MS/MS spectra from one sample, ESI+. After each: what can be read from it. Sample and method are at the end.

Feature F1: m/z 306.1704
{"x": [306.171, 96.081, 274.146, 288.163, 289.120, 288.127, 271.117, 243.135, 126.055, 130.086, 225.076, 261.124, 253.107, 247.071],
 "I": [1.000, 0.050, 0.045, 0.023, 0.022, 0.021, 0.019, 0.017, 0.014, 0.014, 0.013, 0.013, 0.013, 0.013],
 "ion": ["C17H24NO4+ (precursor)", "C6H10N+", "", "", "", "", "", "", "C6H8NO2+", "C6H12NO2+", "", "", "", ""]}
Result: Tentative composition C17H24NO4+. Eluted at 109 s.

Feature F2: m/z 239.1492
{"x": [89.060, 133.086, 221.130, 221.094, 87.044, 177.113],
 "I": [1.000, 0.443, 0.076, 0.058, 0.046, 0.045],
 "ion": ["C4H9O2+ from *CCOCCO", "C6H13O3+ from *CCOCCOCCO", "", "", "C4H7O2+", "C8H17O4+ from *CCOCCOCCOCCO"]}
Result: Likely pentaethylene glycol, OCCOCCOCCOCCOCCO (C10H22O6, [M+H]+). Likely class: Organooxygen compounds. Eluted at 114 s.
Candidates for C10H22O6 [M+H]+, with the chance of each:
  82% pentaethylene glycol, OCCOCCOCCOCCOCCO
  18% none of these

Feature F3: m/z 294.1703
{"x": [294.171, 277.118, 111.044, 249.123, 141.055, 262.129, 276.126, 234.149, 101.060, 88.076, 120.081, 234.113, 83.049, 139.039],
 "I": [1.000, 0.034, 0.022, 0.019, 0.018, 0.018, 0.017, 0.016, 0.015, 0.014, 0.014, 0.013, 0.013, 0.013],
 "ion": ["C16H24NO4+ (precursor)", "", "C6H7O2+", "", "C7H9O3+", "", "", "C14H20NO2+", "C5H9O2+", "C4H10NO+", "C8H10N+", "C13H16NO3+", "C5H7O+", "C7H7O3+"]}
Result: Tentative composition C16H24NO4+. Eluted at 109 s.

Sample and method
Source given for the study: Ocean Environmental Samples
MS platform: Q Exactive
Method: Q Exactive
Title: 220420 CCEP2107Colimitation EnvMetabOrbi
